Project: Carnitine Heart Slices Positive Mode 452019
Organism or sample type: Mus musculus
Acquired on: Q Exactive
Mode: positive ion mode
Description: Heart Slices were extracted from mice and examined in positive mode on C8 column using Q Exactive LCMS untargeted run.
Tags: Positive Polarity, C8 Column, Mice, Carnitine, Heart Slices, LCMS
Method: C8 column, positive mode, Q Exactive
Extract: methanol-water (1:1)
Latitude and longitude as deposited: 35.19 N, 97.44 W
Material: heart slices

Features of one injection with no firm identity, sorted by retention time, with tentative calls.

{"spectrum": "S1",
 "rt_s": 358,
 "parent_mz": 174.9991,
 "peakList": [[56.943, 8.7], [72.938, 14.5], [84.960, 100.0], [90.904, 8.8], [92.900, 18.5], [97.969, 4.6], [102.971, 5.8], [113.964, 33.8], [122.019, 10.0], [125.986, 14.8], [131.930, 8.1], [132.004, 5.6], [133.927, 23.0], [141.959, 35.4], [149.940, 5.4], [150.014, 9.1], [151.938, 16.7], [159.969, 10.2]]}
Reads as inorganic or metal-containing ion. Confidence 0.80.

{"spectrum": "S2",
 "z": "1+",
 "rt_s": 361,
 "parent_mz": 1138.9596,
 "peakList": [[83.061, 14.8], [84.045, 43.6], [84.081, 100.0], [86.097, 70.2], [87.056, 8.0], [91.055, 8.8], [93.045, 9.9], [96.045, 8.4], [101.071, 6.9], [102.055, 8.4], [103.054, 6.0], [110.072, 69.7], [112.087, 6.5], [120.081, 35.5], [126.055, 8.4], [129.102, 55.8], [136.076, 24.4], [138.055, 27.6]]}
Fragments with one fitting formula: 120.081 C8H10N+, 110.072 C5H8N3+, 93.045 C5H5N2+, 91.055 C7H7+, 86.097 C5H12N+, 84.081 C5H10N+, 84.045 C4H6NO+, 83.061 C4H7N2+. Possible markers: 120.081 (phenylalanine immonium), 110.072 (histidine immonium), 86.097 (leucine or isoleucine immonium).

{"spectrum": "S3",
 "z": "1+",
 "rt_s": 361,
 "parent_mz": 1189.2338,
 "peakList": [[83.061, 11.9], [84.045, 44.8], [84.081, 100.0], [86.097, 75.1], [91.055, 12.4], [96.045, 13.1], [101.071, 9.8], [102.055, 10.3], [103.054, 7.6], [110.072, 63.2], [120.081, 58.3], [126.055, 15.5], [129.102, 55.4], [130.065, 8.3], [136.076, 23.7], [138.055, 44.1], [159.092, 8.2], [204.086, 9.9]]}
Fragments with one fitting formula: 126.055 C6H8NO2+, 120.081 C8H10N+, 110.072 C5H8N3+, 96.045 C5H6NO+, 91.055 C7H7+, 86.097 C5H12N+, 84.081 C5H10N+, 84.045 C4H6NO+. Possible markers: 120.081 (phenylalanine immonium), 110.072 (histidine immonium), 86.097 (leucine or isoleucine immonium).

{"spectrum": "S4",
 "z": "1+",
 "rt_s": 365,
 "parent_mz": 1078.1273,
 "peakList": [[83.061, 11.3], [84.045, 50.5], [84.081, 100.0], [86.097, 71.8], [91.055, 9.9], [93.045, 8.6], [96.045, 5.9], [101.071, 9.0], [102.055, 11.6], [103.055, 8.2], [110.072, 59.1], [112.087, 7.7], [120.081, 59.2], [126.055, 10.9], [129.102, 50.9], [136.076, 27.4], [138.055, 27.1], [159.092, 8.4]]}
Fragments with one fitting formula: 126.055 C6H8NO2+, 120.081 C8H10N+, 110.072 C5H8N3+, 102.055 C4H8NO2+, 86.097 C5H12N+, 84.081 C5H10N+, 84.045 C4H6NO+, 83.061 C4H7N2+. Possible markers: 120.081 (phenylalanine immonium), 110.072 (histidine immonium), 86.097 (leucine or isoleucine immonium).

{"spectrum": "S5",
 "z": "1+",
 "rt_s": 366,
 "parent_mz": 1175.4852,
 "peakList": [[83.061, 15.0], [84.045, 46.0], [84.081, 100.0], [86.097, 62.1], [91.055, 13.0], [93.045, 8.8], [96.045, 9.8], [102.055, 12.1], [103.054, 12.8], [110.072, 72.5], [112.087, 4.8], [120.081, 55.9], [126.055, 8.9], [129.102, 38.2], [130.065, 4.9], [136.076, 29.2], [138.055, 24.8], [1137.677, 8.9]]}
Fragments with one fitting formula: 120.081 C8H10N+, 110.072 C5H8N3+, 103.054 C8H7+, 91.055 C7H7+, 86.097 C5H12N+, 84.081 C5H10N+, 84.045 C4H6NO+, 83.061 C4H7N2+. Possible markers: 120.081 (phenylalanine immonium), 110.072 (histidine immonium), 86.097 (leucine or isoleucine immonium).

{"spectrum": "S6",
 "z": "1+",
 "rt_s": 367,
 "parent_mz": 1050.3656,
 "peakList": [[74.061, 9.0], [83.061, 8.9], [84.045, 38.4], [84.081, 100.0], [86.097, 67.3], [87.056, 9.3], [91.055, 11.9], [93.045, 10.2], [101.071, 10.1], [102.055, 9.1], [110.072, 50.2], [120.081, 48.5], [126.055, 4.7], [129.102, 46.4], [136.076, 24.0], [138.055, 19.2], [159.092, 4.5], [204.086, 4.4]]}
Fragments with one fitting formula: 136.076 C8H10NO+, 120.081 C8H10N+, 110.072 C5H8N3+, 93.045 C5H5N2+, 91.055 C7H7+, 86.097 C5H12N+, 84.081 C5H10N+, 84.045 C4H6NO+. Possible markers: 136.076 (tyrosine immonium), 120.081 (phenylalanine immonium), 110.072 (histidine immonium).

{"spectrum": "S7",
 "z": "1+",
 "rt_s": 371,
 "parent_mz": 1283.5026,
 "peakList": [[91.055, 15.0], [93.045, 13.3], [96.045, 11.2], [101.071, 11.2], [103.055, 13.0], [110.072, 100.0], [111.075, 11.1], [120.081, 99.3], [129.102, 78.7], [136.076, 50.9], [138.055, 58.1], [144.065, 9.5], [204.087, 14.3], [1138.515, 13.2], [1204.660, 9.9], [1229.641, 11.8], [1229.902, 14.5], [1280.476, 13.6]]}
Fragments with one fitting formula: 136.076 C8H10NO+, 120.081 C8H10N+, 110.072 C5H8N3+, 103.055 C8H7+, 101.071 C4H9N2O+, 96.045 C5H6NO+, 93.045 C5H5N2+, 91.055 C7H7+. Possible markers: 136.076 (tyrosine immonium), 120.081 (phenylalanine immonium), 110.072 (histidine immonium).

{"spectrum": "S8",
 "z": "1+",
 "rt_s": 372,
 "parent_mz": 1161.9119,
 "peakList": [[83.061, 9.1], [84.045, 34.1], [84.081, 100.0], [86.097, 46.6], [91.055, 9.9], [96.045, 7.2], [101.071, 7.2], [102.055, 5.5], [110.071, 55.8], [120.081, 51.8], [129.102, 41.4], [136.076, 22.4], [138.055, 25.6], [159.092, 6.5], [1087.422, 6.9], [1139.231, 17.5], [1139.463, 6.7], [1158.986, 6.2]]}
Fragments with one fitting formula: 120.081 C8H10N+, 110.071 C5H8N3+, 96.045 C5H6NO+, 91.055 C7H7+, 86.097 C5H12N+, 84.081 C5H10N+, 84.045 C4H6NO+, 83.061 C4H7N2+. Possible markers: 120.081 (phenylalanine immonium), 110.071 (histidine immonium), 86.097 (leucine or isoleucine immonium).

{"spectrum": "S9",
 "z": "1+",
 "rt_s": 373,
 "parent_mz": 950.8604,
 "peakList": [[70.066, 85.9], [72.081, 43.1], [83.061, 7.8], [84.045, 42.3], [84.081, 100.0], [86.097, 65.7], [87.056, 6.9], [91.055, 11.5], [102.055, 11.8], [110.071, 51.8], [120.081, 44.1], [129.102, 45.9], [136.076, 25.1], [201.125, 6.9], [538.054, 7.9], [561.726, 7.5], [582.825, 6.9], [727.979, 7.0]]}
Fragments with one fitting formula: 120.081 C8H10N+, 110.071 C5H8N3+, 102.055 C4H8NO2+, 86.097 C5H12N+, 84.081 C5H10N+, 84.045 C4H6NO+, 72.081 C4H10N+, 70.066 C4H8N+. Possible markers: 120.081 (phenylalanine immonium), 110.071 (histidine immonium), 86.097 (leucine or isoleucine immonium).

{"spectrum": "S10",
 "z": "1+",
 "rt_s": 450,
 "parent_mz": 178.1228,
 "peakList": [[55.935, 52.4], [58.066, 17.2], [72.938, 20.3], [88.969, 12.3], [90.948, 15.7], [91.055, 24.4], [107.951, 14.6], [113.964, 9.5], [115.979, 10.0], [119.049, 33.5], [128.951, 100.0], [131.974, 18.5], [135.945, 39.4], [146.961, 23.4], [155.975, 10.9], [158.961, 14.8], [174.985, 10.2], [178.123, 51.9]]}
Mass differences fit C3H9N to 119.049. Ion formula probably C11H16NO+. This spectrum alone may not be enough to confirm it. Much of the strong signal is not assigned to this ion.
